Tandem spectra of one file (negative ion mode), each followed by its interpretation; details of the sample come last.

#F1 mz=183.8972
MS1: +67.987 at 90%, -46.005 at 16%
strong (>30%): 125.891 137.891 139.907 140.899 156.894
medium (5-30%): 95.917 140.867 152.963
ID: Likely inorganic or metal-containing ion. Retention 25.9 min. Energy setting: 21.5.

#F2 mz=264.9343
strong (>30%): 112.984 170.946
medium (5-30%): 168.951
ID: Likely inorganic or metal-containing ion. Retention 25.9 min. Energy setting: 21.5.

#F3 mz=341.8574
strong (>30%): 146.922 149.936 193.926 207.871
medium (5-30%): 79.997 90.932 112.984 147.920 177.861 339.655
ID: Likely inorganic or metal-containing ion. Retention 25.9 min. Energy setting: 21.5.

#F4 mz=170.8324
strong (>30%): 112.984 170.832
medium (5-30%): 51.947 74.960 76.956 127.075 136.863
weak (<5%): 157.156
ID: Likely inorganic or metal-containing ion. The spectrum may be mixed. Retention 25.9 min. Energy setting: 21.5.

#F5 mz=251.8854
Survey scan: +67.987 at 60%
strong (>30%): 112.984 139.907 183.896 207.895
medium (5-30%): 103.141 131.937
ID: Likely inorganic or metal-containing ion. Retention 25.9 min. Energy setting: 21.5.

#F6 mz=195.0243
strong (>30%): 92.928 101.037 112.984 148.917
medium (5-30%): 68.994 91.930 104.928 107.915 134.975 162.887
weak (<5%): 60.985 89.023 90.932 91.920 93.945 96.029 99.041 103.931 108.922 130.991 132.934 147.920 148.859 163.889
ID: Likely inorganic or metal-containing ion. The spectrum may be mixed. Retention 25.9 min. Energy setting: 21.5.

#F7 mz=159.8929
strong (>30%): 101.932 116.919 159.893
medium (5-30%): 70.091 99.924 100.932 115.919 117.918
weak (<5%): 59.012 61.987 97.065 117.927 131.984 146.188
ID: Likely inorganic or metal-containing ion. The spectrum may be mixed. Retention 25.9 min. Energy setting: 21.5.

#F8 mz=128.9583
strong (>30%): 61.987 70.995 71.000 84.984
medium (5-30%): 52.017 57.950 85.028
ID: Likely inorganic or metal-containing ion. A better scan would help confirm this. The spectrum may be mixed. Retention 25.9 min. Energy setting: 21.5.

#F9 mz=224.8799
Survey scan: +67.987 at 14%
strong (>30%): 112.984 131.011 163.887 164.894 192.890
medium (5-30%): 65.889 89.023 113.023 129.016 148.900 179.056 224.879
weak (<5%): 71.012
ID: Likely inorganic or metal-containing ion. Retention 25.9 min. Energy setting: 21.5.

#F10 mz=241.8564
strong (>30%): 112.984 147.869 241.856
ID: Likely inorganic or metal-containing ion. A better scan would help confirm this. Retention 25.9 min. Energy setting: 21.5.

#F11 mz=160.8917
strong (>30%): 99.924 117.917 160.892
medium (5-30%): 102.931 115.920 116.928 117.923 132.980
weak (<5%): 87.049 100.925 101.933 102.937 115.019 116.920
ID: Likely inorganic or metal-containing ion. The spectrum may be mixed. Retention 25.9 min. Energy setting: 21.5.

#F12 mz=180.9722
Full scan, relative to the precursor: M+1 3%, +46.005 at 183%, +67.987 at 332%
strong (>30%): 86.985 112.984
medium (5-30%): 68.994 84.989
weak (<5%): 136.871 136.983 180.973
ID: Likely inorganic or metal-containing ion. Retention 25.9 min. Energy setting: 21.5.

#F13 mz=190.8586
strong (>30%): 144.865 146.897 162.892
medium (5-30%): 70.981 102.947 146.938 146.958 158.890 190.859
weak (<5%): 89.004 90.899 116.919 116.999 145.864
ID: Likely inorganic or metal-containing ion. The spectrum may be mixed. Retention 25.9 min. Energy setting: 21.5.

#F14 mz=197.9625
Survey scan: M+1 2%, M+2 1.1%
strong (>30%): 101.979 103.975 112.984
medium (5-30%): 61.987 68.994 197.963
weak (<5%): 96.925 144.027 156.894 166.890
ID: Likely inorganic or metal-containing ion. Retention 25.9 min. Energy setting: 21.5.

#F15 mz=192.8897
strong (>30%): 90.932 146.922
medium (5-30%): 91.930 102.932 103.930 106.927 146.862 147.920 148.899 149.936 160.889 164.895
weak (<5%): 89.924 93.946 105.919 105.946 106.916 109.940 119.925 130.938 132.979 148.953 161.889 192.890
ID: Likely inorganic or metal-containing ion. The spectrum may be mixed. Retention 25.9 min. Energy setting: 21.5.

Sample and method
Sample origin: Solanum lycopersicum
Acquired on: Thermo Q Exactive Plus Orbitrap
Preparation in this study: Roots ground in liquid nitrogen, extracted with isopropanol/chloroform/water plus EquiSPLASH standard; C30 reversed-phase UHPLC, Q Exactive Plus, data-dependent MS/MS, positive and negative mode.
Sample: extract: isopropanol/chloroform/methanol lipid extraction; material: roots; treatment: hypoxia (48 h waterlogging); strain: Moneymaker; method: C30 reversed phase, negative mode
Data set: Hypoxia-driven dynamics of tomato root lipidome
